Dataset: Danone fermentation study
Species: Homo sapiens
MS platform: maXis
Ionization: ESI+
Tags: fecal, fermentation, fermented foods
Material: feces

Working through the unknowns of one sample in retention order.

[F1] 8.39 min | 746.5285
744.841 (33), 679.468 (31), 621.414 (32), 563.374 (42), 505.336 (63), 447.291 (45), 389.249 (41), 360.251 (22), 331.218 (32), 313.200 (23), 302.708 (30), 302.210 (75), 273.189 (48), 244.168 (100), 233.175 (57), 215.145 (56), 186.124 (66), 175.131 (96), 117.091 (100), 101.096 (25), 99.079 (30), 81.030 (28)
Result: By mass alone: 117.091 C6H13O2+. Formula: undetermined. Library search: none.

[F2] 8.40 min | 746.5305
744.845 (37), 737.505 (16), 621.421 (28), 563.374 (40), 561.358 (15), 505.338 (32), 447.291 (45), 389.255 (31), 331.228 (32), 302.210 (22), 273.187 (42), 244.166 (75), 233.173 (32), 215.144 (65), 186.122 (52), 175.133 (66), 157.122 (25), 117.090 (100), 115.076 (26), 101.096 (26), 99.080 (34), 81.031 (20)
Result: By mass alone: 157.122 C9H17O2+, 115.076 C6H11O2+, 99.080 C6H11O+. Formula: undetermined. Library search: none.

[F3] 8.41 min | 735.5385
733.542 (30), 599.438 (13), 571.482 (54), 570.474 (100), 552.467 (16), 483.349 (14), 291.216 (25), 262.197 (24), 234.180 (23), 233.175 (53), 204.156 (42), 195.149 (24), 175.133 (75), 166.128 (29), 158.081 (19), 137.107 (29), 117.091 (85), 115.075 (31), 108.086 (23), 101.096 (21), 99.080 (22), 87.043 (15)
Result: By mass alone: 158.081 C7H12NO3+, 137.107 C8H13N2+. Formula: undetermined. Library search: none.

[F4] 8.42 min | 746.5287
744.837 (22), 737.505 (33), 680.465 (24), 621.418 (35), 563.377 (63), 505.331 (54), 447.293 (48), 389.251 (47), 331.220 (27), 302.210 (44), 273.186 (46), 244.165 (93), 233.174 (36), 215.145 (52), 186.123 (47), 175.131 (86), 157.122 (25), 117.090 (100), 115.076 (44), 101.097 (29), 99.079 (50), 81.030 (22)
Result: By mass alone: 115.076 C6H11O2+, 101.097 C6H13O+. Formula: undetermined. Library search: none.

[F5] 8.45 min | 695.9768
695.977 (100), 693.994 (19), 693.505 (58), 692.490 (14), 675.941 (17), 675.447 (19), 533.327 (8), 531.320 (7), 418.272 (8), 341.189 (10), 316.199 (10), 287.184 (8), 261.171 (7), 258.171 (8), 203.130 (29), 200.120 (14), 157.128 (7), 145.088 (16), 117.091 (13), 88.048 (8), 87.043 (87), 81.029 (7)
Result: By mass alone: 117.091 C6H13O2+, 87.043 C4H7O2+. Formula: undetermined. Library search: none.

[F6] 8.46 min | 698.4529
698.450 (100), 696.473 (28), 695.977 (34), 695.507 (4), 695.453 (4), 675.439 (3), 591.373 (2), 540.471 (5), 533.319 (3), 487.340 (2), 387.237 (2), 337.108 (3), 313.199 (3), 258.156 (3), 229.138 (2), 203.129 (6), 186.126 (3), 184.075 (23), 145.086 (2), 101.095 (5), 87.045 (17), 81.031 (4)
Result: By mass alone: 145.086 C7H13O3+, 87.045 C4H7O2+. Formula: undetermined. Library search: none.

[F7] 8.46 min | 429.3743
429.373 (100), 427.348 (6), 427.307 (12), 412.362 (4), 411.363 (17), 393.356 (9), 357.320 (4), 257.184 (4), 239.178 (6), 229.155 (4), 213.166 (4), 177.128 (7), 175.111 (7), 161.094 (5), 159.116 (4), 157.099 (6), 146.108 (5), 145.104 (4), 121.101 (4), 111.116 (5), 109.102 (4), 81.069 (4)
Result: Best ion formula, uncertain: C29H49O2+.

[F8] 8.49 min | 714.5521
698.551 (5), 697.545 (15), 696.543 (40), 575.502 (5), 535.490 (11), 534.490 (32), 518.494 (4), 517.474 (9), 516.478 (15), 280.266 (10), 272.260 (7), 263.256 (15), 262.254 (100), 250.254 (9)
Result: A weak lead: HexCer 34:2;O3, C40H75NO9, [M+H]+. Estimated probability 0.52.
Assigned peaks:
250.254 C17H32N+
262.254 C18H32N+
516.478 C34H62NO2+ (loss of C6H14O7)
518.494 C34H64NO2+ (loss of C6H12O7)
534.490 C34H64NO3+ (loss of C6H12O6)
575.502 C37H67O4+ (loss of C3H9NO5)
696.543 C40H74NO8+ (loss of H2O)

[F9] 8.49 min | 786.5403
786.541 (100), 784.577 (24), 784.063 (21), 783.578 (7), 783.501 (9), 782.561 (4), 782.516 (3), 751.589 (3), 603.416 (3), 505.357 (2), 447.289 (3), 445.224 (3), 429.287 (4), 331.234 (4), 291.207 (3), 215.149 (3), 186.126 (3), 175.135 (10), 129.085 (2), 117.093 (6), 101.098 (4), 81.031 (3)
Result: Best ion formula, uncertain: C46H77NO7P+. This scan alone may not settle the call.

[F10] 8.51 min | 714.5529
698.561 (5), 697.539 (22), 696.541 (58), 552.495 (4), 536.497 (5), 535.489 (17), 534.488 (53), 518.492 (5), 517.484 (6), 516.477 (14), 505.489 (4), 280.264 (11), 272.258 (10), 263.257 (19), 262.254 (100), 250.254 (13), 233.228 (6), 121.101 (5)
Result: The ion is C40H76NO9+.

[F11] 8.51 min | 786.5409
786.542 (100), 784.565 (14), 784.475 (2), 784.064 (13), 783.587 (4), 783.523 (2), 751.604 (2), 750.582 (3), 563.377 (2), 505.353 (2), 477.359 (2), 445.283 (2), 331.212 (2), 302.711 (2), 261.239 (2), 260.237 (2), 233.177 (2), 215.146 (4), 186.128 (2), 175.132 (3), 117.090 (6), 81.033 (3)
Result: Best ion formula, uncertain: C46H77NO7P+. This scan alone may not settle the call.

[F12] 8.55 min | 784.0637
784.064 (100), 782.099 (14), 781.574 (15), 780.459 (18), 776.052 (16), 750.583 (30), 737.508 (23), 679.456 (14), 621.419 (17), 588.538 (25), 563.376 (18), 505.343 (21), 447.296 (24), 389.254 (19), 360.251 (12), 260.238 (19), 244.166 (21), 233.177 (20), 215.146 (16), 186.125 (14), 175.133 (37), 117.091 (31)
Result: By mass alone: 117.091 C6H13O2+. Formula: undetermined. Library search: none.

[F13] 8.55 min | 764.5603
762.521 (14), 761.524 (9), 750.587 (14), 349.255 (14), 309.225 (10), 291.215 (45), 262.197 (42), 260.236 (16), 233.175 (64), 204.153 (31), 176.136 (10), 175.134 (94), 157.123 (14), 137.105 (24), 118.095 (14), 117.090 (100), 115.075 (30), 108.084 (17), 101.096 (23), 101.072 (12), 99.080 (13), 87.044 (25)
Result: Best ion formula, uncertain: C44H79NO7P+. This scan alone may not settle the call.

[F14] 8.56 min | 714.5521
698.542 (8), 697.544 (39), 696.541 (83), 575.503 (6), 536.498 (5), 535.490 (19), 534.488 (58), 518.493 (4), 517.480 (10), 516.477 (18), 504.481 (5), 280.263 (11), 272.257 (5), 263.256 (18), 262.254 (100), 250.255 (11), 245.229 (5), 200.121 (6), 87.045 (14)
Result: A weak lead: HexCer 34:2;O3, C40H75NO9, [M+H]+. Estimated probability 0.51.
Assigned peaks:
87.045 C4H7O2+
262.254 C18H32N+
280.263 C18H34NO+
516.477 C34H62NO2+ (loss of C6H14O7)
518.493 C34H64NO2+ (loss of C6H12O7)
534.488 C34H64NO3+ (loss of C6H12O6)
575.503 C37H67O4+ (loss of C3H9NO5)
696.541 C40H74NO8+ (loss of H2O)

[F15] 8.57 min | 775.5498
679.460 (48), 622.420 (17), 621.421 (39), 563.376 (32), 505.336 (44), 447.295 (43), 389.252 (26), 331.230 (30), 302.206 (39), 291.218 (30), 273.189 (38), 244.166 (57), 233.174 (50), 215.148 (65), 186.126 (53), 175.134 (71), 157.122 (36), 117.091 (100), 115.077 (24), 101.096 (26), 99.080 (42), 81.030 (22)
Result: By mass alone: 157.122 C9H17O2+, 101.096 C6H13O+. Formula: undetermined. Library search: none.

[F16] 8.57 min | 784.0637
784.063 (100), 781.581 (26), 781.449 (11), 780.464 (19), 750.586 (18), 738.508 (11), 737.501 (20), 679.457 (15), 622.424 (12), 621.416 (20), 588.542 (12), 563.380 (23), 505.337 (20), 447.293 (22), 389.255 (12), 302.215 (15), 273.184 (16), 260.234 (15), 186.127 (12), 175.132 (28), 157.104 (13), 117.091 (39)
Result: By mass alone: 117.091 C6H13O2+. Formula: undetermined. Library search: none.

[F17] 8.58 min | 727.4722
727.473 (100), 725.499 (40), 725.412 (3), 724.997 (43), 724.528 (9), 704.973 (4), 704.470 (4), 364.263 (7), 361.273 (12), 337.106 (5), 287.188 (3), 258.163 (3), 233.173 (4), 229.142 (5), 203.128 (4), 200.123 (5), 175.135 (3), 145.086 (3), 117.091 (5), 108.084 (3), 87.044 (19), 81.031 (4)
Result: By mass alone: 145.086 C7H13O3+, 117.091 C6H13O2+, 87.044 C4H7O2+. Formula: undetermined. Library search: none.

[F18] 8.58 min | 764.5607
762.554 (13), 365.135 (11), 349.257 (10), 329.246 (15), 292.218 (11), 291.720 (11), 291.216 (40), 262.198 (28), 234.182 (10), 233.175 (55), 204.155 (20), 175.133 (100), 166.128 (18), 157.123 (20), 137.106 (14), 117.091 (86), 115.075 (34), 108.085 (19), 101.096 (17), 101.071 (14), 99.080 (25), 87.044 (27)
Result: A weak lead: PC 36:4, C44H80NO8P, [M+H-H2O]+. This scan alone may not settle the call. Estimated probability 0.68.
Assigned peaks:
87.044 C4H7O2+
99.080 C6H11O+
101.096 C6H13O+
115.075 C6H11O2+
117.091 C6H13O2+
157.123 C9H17O2+
175.133 C9H19O3+
233.175 C12H25O4+

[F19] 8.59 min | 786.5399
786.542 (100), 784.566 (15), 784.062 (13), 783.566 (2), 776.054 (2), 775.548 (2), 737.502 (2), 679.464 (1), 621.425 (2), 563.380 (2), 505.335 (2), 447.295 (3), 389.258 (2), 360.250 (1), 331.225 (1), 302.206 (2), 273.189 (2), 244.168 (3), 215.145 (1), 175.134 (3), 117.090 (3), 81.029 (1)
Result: Best ion formula, uncertain: C44H78NNaO7P+. This ion alone may not settle the call.

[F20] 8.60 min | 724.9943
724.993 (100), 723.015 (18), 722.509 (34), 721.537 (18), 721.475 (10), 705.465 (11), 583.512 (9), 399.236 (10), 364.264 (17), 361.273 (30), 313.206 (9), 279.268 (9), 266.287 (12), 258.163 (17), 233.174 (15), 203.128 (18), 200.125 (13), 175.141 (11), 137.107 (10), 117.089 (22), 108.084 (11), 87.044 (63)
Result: By mass alone: 137.107 C8H13N2+, 87.044 C4H7O2+. Formula: undetermined. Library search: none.

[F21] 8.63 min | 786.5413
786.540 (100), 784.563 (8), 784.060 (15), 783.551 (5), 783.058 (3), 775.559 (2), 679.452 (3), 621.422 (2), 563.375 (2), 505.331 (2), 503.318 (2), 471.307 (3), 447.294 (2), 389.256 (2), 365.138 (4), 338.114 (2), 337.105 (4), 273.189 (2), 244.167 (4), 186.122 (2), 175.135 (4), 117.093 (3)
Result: Best ion formula, uncertain: C46H77NO7P+. This scan alone may not settle the call.

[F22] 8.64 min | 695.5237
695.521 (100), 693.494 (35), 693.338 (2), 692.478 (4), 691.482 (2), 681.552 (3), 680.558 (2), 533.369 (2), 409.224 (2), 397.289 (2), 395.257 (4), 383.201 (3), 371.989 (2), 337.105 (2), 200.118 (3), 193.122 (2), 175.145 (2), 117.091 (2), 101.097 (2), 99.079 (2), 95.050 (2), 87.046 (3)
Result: The ion is C42H72NaO6+. This ion alone may not settle the call.
